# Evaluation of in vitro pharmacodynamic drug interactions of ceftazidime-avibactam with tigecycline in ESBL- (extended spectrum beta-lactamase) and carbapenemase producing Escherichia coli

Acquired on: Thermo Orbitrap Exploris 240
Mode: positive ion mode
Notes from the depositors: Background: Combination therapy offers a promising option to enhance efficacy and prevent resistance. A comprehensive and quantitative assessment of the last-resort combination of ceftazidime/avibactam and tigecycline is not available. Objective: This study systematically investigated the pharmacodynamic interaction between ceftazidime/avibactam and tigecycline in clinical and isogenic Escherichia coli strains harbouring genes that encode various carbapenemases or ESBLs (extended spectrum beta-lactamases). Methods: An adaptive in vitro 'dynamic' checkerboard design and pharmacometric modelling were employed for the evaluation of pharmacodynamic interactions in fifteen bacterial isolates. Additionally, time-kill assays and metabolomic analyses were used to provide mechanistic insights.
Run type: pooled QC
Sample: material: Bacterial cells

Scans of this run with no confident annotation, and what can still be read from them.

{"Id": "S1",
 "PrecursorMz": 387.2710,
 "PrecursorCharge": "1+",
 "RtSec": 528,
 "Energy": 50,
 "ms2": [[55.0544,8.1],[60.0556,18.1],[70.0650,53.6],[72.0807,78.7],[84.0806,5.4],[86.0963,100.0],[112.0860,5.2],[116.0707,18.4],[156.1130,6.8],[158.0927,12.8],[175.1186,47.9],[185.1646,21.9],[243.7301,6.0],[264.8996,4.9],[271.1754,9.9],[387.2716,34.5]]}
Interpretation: [M+H]+ of C17H34N6O4; a weak lead is VIR, CCC(C)C(NC(=O)C(N)C(C)C)C(=O)NC(CCCN=C(N)N)C(=O)O or something close to it. Likely class: Polypeptides. Confidence 0.52.
Chance of each structure for C17H34N6O4 [M+H]+: VIR, CCC(C)C(NC(=O)C(N)C(C)C)C(=O)NC(CCCN=C(N)N)C(=O)O, p=18%; valylleucylarginine, CC(C)CC(NC(=O)C(N)C(C)C)C(=O)NC(CCCN=C(N)N)C(=O)O, p=10%; none of these, p=72%

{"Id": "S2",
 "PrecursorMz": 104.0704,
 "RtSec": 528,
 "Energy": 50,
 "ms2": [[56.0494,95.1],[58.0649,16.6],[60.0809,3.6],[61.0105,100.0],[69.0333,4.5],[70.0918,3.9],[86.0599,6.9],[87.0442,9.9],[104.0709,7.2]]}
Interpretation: Likely formula C4H9NO2 ([M+H]+, ion C4H10NO2+). Confidence 0.86.
Chance of each structure for C4H9NO2 [M+H]+: (3-aminooxetan-3-yl)methanol, NC1(CO)COC1, p=11%; none of these, p=89%

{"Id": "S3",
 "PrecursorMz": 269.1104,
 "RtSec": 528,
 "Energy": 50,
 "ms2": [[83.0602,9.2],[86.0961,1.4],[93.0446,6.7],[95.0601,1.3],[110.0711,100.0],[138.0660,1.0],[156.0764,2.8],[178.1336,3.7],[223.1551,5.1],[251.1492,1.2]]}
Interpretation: Ion formula C10H18N2NaO5+; adduct and structure open. This ion alone may not settle the call. The spectrum may be mixed.

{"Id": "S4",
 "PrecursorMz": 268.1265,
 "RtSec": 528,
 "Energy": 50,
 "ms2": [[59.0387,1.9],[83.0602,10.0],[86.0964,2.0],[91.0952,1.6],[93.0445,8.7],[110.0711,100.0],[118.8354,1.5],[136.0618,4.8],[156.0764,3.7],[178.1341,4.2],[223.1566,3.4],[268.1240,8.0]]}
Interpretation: Tentative composition C10H19N3NaO4+. Likely class: Carboxylic acids and derivatives. This ion alone may not settle the call. Confidence 0.88.

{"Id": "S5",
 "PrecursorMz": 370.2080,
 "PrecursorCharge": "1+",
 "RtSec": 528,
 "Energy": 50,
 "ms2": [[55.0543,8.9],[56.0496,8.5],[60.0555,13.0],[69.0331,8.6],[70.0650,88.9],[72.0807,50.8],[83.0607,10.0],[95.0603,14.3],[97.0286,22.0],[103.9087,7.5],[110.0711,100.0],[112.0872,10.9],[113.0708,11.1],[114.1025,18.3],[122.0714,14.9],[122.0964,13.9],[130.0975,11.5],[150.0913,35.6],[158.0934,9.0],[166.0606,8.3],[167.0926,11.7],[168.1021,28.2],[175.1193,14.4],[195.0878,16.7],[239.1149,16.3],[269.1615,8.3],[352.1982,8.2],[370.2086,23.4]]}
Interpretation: Tentative composition C16H28N5O5+. Confidence 0.61.

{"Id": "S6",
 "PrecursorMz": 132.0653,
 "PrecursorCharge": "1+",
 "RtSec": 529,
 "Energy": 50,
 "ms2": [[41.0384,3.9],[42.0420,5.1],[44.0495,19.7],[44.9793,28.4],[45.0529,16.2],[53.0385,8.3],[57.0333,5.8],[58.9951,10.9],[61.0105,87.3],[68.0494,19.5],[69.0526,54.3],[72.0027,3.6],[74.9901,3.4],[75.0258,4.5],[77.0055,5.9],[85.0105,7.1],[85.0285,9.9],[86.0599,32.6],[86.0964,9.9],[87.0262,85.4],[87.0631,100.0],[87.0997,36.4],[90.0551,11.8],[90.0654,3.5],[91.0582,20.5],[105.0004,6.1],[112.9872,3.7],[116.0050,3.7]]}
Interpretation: Likely formula C5H9NO3 ([M+H]+, ion C5H10NO3+). Some main peaks are unassigned, so the spectrum may be mixed. The spectrum may be mixed.

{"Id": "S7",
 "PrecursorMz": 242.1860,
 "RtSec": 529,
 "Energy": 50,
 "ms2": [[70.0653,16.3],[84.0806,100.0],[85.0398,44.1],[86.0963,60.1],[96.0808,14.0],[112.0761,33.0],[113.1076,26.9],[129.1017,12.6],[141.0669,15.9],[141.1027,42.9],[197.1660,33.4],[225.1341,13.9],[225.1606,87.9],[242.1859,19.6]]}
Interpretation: Likely formula C12H23N3O2 ([M+H]+, ion C12H24N3O2+). Confidence 0.73.
Chance of each structure for C12H23N3O2 [M+H]+: 3-(4-aminobutyl)-6-(2-methylpropyl)piperazine-2,5-dione, CC(C)CC1NC(=O)C(CCCCN)NC1=O, p=23%; 3-(4-aminobutyl)-6-[(2S)-butan-2-yl]piperazine-2,5-dione, CCC(C)C1NC(=O)C(CCCCN)NC1=O (in silico), p=4%; none of these, p=73%

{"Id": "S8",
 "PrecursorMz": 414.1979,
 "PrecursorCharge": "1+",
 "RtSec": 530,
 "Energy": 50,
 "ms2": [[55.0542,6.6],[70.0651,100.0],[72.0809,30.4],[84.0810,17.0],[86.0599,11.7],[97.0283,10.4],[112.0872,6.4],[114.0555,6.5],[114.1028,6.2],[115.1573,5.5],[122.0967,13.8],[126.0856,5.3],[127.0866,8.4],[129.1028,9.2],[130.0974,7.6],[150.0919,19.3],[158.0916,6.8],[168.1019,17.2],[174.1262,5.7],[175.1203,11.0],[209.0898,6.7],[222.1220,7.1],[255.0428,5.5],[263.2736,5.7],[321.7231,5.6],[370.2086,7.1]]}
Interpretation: Likely formula C17H27N5O7 ([M+H]+, ion C17H28N5O7+). Likely class: Polypeptides. A better scan would help confirm this. Confidence 0.93.

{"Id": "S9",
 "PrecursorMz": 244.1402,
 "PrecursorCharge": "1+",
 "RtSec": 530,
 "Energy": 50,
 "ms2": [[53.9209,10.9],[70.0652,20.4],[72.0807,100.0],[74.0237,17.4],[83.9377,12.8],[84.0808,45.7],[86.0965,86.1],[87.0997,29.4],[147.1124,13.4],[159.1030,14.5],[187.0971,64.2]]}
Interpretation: Tentative composition C9H18N5O3+. Likely class: Carboxylic acids and derivatives. A better scan would help confirm this. Confidence 0.87.

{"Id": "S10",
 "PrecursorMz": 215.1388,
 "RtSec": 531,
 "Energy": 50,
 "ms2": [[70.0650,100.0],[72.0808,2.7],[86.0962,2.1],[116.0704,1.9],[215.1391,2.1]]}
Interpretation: [M+H]+ of C10H18N2O3; probably H-Pro-Val-OH, CC(C)C(NC(=O)C1CCCN1)C(=O)O or a near isomer. Likely class: Carboxylic acids and derivatives. Confidence 0.78.
Chance of each structure for C10H18N2O3 [M+H]+: H-Pro-Val-OH, CC(C)C(NC(=O)C1CCCN1)C(=O)O, p=78%; none of these, p=22%

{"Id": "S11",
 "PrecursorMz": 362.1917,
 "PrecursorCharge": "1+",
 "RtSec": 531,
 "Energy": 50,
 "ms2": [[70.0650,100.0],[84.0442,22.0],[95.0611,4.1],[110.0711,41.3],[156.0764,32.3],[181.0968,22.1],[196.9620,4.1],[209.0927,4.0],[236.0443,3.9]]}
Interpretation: Likely formula C15H27N3O7 ([M+H]+, ion C15H28N3O7+). A better scan would help confirm this. Confidence 0.93.
Chance of each structure for C15H27N3O7 [M+H]+: Thr-Glu-Ile, CCC(C)C(NC(=O)C(CCC(=O)O)NC(=O)C(N)C(C)O)C(=O)O, p=15%; Thr-Ile-Glu, CCC(C)C(NC(=O)C(N)C(C)O)C(=O)NC(CCC(=O)O)C(=O)O, p=3%; none of these, p=82%

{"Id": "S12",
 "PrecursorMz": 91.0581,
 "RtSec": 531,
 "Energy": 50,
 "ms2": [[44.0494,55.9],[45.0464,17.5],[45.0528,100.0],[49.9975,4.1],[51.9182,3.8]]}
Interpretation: Ion formula C3H8NO2+; adduct and structure open. The selected precursor is its M+1 isotope peak.

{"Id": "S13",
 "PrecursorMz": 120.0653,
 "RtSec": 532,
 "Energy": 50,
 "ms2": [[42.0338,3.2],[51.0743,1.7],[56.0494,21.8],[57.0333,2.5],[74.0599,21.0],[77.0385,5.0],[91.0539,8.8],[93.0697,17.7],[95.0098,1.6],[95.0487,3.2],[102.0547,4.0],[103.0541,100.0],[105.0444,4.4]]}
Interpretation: Ion formula C4H10NO3+; adduct and structure open. The spectrum may be mixed.

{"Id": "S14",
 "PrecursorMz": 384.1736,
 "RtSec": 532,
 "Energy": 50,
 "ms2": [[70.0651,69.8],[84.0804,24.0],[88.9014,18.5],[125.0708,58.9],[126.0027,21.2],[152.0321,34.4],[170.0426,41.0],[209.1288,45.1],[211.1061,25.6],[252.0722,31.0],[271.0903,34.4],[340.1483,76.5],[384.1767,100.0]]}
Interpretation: Candidate ion formulas, none certain: C15H27N3NaO7+, score 0.58. If right, neutral C15H27N3O7, [M+Na]+. By mass alone: 125.0708 C6H9N2O+, 84.0804 C5H10N+, 70.0651 C4H8N+.

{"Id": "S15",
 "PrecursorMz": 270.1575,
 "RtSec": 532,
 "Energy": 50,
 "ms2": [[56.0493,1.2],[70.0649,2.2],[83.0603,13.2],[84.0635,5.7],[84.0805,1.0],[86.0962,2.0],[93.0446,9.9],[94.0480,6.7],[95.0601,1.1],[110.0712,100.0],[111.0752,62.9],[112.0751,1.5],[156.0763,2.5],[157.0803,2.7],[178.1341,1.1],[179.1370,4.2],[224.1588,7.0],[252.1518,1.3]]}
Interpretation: By mass alone: 110.0712 C5H8N3+, 93.0446 C5H5N2+, 83.0603 C4H7N2+. The spectrum may be mixed.

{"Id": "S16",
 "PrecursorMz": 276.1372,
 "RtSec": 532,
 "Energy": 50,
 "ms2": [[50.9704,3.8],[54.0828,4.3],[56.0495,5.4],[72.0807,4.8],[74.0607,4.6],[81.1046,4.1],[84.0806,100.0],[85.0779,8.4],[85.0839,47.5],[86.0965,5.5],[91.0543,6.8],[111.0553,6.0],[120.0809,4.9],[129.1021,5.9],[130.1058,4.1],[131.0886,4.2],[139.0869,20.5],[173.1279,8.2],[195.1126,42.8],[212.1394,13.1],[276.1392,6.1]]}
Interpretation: By mass alone: 173.1279 C8H17N2O2+, 139.0869 C7H11N2O+, 129.1021 C6H13N2O+, 111.0553 C5H7N2O+, 91.0543 C7H7+, 86.0965 C5H12N+, 84.0806 C5H10N+, 56.0495 C3H6N+.

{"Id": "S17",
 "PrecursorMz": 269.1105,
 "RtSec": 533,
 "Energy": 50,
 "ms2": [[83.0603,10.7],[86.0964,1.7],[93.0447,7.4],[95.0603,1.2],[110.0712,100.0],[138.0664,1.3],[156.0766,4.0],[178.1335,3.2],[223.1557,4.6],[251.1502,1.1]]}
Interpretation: Ion formula C10H18N2NaO5+; adduct and structure open. This ion alone may not settle the call. The spectrum may be mixed.

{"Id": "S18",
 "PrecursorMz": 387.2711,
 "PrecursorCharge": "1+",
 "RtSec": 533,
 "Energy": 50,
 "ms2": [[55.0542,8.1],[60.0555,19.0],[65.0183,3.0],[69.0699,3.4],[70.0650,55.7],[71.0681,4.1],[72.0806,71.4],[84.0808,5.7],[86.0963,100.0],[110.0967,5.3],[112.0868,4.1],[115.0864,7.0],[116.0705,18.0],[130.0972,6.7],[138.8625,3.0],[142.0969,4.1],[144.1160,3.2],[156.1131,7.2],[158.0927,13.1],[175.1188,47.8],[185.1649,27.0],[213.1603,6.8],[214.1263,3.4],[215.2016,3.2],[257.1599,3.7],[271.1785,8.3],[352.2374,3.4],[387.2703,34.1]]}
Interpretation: [M+H]+ of C17H34N6O4; a weak lead is VIR, CCC(C)C(NC(=O)C(N)C(C)C)C(=O)NC(CCCN=C(N)N)C(=O)O or something close to it. Likely class: Polypeptides. Confidence 0.52.
Chance of each structure for C17H34N6O4 [M+H]+: VIR, CCC(C)C(NC(=O)C(N)C(C)C)C(=O)NC(CCCN=C(N)N)C(=O)O, p=18%; valylleucylarginine, CC(C)CC(NC(=O)C(N)C(C)C)C(=O)NC(CCCN=C(N)N)C(=O)O, p=10%; none of these, p=72%

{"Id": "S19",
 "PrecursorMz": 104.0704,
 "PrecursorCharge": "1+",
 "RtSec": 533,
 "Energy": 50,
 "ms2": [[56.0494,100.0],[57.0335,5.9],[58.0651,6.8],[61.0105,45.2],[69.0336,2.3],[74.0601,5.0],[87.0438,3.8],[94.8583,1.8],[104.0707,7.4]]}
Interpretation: Likely formula C4H9NO2 ([M+H]+, ion C4H10NO2+). Confidence 0.86.
Chance of each structure for C4H9NO2 [M+H]+: (3-aminooxetan-3-yl)methanol, NC1(CO)COC1, p=11%; none of these, p=89%
